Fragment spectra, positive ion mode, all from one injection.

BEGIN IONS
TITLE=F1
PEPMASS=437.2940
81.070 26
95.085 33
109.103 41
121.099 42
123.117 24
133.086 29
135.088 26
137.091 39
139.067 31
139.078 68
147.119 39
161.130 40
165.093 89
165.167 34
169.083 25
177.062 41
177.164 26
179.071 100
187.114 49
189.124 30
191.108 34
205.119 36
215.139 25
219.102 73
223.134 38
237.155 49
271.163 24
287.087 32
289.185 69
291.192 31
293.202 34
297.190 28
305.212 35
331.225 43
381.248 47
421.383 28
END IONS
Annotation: Low-mass fragments fit 133.086 C6H13O3+, 123.117 C9H15+, 95.085 C7H11+, 81.070 C6H9+. Possible markers: 133.086 (polyethylene glycol unit). RT 7.6 min.

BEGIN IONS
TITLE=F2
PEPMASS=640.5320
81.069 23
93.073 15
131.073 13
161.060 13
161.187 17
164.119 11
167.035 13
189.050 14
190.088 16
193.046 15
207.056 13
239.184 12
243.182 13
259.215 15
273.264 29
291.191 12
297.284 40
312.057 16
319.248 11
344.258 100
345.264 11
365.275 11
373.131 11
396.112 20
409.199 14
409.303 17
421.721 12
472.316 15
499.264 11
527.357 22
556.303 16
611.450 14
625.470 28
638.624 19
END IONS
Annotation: Ion formula probably C41H70NO4+. RT 7.7 min.

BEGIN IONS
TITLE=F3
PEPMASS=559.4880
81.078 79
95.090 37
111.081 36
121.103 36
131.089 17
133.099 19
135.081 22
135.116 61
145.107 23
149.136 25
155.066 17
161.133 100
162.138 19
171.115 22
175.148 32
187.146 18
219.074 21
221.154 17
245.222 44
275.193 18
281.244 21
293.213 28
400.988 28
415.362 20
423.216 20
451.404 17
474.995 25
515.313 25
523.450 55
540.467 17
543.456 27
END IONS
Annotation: Low-mass fragments fit 161.133 C12H17+, 135.081 C9H11O+, 111.081 C7H11O+. RT 7.7 min.

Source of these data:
Source: Lecanicillium psalliotae
MS platform: Xevo TQ MS
Sample metadata: strain: H35; medium: oats
Data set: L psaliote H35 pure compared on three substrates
Tags: Hyperparasite fungi
MassIVE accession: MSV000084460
